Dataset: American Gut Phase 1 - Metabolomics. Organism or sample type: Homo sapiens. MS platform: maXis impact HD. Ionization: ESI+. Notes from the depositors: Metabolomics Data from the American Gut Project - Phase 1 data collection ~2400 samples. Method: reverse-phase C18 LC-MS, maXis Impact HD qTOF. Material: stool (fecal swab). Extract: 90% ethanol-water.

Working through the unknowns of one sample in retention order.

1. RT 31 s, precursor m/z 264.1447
75.9443[47]
131.0547[80]
135.0321[40]
139.0403[40]
150.0560[45] C8H8NO2+
190.0727[66]
200.1298[521]
201.1277[102]
207.0176[43]
218.1132[54]
218.1390[136] C10H20NO4+
228.1192[211]
237.8735[43]
246.1328[1000] C11H20NO5+
247.1325[150]
264.1439[230] C11H22NO6+ (precursor)
Result: Ion C11H22NO6+, likely [M+H]+ of C11H21NO6; structure open. Class: Carboxylic acids and derivatives. This scan alone may not settle the call.
Structure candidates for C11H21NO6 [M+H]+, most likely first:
  CC(C)CC(NCC(=O)C(O)C(O)CO)C(=O)O (17%)
  CC(C)CC(NCC1(O)OCC(O)C1O)C(=O)O (in silico) (5%)
  not listed (78%)

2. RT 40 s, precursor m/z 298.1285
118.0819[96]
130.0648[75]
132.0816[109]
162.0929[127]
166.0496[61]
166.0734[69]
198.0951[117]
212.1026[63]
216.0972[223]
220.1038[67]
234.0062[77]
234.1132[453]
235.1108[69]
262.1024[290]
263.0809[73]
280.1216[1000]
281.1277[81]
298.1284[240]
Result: Tentative composition C14H20NO6+.

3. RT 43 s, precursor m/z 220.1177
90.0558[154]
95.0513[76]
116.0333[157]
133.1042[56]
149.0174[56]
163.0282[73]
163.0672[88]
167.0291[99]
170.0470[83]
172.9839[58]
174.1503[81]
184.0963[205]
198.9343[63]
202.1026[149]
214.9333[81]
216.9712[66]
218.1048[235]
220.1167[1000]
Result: Ion C9H18NO5+, likely [M+H]+ of C9H17NO5; structure open.

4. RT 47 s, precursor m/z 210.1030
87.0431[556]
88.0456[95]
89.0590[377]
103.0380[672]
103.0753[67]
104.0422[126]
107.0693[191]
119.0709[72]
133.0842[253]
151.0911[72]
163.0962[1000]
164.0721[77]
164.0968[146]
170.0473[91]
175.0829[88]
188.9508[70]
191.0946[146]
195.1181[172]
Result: No formula scored well. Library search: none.

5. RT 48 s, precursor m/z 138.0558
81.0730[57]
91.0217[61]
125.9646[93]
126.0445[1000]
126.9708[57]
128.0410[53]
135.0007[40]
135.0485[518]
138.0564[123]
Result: The ion is C7H8NO2+. Much of the strong signal is not assigned to this ion.

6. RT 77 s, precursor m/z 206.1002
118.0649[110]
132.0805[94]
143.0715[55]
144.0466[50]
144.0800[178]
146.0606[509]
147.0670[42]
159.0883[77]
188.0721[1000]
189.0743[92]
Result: By mass alone: 144.0800 C10H10N+, 132.0805 C9H10N+, 118.0649 C8H8N+. No formula scored well. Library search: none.

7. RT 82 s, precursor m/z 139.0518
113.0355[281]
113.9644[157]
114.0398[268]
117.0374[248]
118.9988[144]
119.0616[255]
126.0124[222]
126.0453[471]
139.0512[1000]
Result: The ion is C4H12O3P+. This scan alone may not settle the call.

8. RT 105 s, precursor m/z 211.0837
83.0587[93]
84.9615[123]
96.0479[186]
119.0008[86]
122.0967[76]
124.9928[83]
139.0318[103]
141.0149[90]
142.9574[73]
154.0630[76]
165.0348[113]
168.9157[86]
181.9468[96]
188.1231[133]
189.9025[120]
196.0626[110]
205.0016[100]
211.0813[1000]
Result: The ion is C8H11N4O3+. This scan alone may not settle the call.
